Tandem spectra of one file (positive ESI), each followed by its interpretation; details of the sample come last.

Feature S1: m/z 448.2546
97.0648; 100 <C6H9O+> / 115.0756; 89 <C6H11O2+> / 169.0863; 79 <C9H13O3+> / 99.0442; 75 <C5H7O2+> / 113.0598; 57 <C6H9O2+> / 109.0651; 50 <C7H9O+> / 101.0598; 46 <C5H9O2+> / 131.0706; 40 <C6H11O3+> / 123.0806; 30 <C8H11O+> / 141.0913; 22 <C8H13O2+> / 111.0807; 21 <C7H11O+> / 125.0603; 21 <C7H9O2+> / 127.0757; 20 <C7H11O2+> / 95.0853; 17 <C7H11+> / 157.0863; 16 <C8H13O3+> / 139.0752; 14 <C8H11O2+> / 111.0441; 14 <C6H7O2+> / 165.0911; 12 <C10H13O2+> / 103.0391; 12 <C4H7O3+> / 143.0705; 11 <C7H11O3+> / 121.1015; 10 <C9H13+> / 141.0547; 10 <C7H9O3+> / 187.0954; 9 / 137.0972; 8 <C9H13O+> / 93.0703; 7 <C7H9+> / 109.1017; 7 <C8H13+> / 113.0965; 7 <C7H13O+> / 318.1898; 7
Best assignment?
Ion formula probably C21H38NO9+. tR 134 s.

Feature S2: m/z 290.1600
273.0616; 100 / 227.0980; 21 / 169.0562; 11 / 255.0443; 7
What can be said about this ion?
Composition C13H24NO6+; not identified further. This scan alone may not settle the call. Some main peaks are unassigned, so the spectrum may be mixed. tR 135 s.

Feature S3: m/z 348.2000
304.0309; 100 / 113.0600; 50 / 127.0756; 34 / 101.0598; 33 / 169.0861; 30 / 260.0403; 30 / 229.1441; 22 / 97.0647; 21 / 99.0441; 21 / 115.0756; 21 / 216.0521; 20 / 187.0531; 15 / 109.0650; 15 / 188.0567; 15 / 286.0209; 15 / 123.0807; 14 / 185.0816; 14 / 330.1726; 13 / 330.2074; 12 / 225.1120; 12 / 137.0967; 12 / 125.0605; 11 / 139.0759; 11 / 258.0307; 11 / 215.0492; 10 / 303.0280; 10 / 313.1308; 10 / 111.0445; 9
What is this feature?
Fragments with one fitting formula: 137.0967 C9H13O+, 125.0605 C7H9O2+, 115.0756 C6H11O2+, 113.0600 C6H9O2+, 111.0445 C6H7O2+. tR 136 s.

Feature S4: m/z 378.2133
99.0440; 100 <C5H7O2+> / 97.0651; 59 <C6H9O+> / 101.0598; 44 <C5H9O2+> / 115.0754; 41 <C6H11O2+> / 141.0918; 37 <C8H13O2+> / 123.0807; 37 <C8H11O+> / 113.0603; 37 <C6H9O2+> / 111.0803; 26 <C7H11O+> / 109.0656; 24 <C7H9O+> / 141.0541; 20 <C7H9O3+> / 131.0713; 19 <C6H11O3+> / 127.0755; 17 <C7H11O2+> / 290.9440; 15 / 273.7232; 15 / 323.3082; 14 / 104.9540; 13 / 170.1212; 12 / 148.8902; 11
Annotation?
Ion formula probably C17H32NO8+. The call may need more than this one scan. tR 137 s.

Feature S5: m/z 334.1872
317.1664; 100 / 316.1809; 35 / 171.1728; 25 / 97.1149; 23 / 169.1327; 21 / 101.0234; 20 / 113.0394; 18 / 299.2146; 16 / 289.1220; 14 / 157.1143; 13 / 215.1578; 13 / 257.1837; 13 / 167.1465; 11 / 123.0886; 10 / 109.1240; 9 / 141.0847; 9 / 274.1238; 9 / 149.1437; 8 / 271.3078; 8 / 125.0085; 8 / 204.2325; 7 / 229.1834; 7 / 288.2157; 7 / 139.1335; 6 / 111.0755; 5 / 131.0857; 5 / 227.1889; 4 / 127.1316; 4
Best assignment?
Ion formula probably C15H28NO7+. This scan alone may not settle the call. Some main peaks are unassigned, so the spectrum may be mixed. tR 139 s.

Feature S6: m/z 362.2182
102.1278; 100 / 99.0441; 29 <C5H7O2+> / 97.0648; 21 <C6H9O+> / 113.0600; 17 <C6H9O2+> / 101.0598; 16 <C5H9O2+> / 123.0806; 11 <C8H11O+> / 115.0754; 8 <C6H11O2+> / 111.0808; 8 <C7H11O+> / 169.0864; 8 <C9H13O3+> / 157.0870; 7 <C8H13O3+> / 137.0967; 5 <C9H13O+> / 141.0918; 5 <C8H13O2+> / 109.0653; 5 <C7H9O+> / 111.0444; 5 <C6H7O2+> / 139.0761; 4 <C8H11O2+> / 95.0852; 4 <C7H11+>
Best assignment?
Composition C17H32NO7+; not identified further. This scan alone may not settle the call. tR 139 s.

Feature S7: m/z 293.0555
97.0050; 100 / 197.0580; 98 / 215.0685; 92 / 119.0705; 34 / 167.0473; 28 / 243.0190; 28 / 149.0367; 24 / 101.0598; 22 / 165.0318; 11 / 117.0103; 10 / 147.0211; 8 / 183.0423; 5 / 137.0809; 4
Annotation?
Likely inorganic or metal-containing ion. This scan alone may not settle the call. tR 141 s.

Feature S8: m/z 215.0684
97.0050; 100 <CH6O3P+> / 119.0706; 41 <C5H11O3+ (loss of CH5O3P)> / 101.0599; 25 <C5H9O2+> / 215.0695; 15 <C6H16O6P+ (precursor)> / 137.0814; 9 / 165.0316; 6 <C5H10O4P+ (loss of CH6O2)>
Which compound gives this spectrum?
Ion formula probably C6H16O6P+. tR 144 s.

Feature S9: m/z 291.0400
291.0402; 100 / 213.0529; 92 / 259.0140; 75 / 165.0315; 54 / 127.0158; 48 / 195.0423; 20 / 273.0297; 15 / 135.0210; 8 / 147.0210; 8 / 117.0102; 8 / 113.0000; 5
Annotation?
Likely metal adduct ion. tR 145 s.

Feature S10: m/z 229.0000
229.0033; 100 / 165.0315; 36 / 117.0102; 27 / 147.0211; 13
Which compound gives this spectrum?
Reads as calcium adduct ion (CaC5H7N3O5+). tR 146 s.

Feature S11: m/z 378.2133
118.0864; 100 / 261.0294; 89 / 183.0421; 80 / 229.0034; 75 / 99.0442; 40 <C5H7O2+> / 97.0649; 26 <C6H9O+> / 115.0755; 20 <C6H11O2+> / 101.0599; 20 <C5H9O2+> / 141.0919; 18 <C8H13O2+> / 113.0599; 16 <C6H9O2+> / 123.0807; 15 <C8H11O+> / 142.0991; 15 / 116.0711; 14 / 111.0807; 12 <C7H11O+> / 166.9703; 6 / 228.1627; 6 / 150.0523; 5
What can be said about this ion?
Ion formula probably C17H32NO8+. This ion alone may not settle the call. tR 148 s.

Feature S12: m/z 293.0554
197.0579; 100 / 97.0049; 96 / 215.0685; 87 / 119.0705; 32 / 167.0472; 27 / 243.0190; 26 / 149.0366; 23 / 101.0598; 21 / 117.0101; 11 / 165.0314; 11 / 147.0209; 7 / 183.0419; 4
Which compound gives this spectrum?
Likely inorganic or metal-containing ion. This scan alone may not settle the call. tR 150 s.

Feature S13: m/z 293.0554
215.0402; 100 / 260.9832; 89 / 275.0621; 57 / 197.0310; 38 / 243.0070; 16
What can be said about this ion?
Likely inorganic or metal-containing ion. This scan alone may not settle the call. tR 151 s.

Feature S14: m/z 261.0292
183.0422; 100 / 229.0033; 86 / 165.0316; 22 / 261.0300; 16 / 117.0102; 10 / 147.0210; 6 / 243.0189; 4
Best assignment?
Likely metal adduct ion. tR 151 s.

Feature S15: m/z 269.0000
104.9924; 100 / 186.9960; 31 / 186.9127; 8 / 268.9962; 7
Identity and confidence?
Reads as salt cluster ion (C6H9O6Na4+). This scan alone may not settle the call. tR 158 s.

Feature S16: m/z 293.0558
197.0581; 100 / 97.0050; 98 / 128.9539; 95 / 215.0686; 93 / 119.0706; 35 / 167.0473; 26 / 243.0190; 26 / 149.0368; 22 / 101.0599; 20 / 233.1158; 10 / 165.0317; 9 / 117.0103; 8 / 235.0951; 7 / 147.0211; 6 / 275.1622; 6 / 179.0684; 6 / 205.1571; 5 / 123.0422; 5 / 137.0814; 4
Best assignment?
Likely inorganic or metal-containing ion. This scan alone may not settle the call. tR 160 s.

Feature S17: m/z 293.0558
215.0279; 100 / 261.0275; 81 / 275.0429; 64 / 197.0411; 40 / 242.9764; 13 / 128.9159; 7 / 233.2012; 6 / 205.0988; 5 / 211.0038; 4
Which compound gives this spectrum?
Likely inorganic or metal-containing ion. This scan alone may not settle the call. tR 160 s.

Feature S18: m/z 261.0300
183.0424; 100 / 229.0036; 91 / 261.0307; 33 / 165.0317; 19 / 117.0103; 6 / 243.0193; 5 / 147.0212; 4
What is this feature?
Likely metal adduct ion. tR 160 s.

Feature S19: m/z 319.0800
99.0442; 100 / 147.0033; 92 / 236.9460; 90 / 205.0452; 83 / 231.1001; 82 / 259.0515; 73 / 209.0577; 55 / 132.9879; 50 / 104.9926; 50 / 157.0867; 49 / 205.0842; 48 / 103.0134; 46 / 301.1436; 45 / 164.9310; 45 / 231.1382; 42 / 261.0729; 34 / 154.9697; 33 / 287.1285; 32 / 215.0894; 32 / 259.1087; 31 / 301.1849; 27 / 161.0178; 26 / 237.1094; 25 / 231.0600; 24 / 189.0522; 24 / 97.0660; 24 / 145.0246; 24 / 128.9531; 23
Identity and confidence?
Ion formula probably C20H15O2S+. The call may need more than this one scan. tR 161 s.

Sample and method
Species: Homo sapiens
Mass spectrometer: LTQ Velos ETD
This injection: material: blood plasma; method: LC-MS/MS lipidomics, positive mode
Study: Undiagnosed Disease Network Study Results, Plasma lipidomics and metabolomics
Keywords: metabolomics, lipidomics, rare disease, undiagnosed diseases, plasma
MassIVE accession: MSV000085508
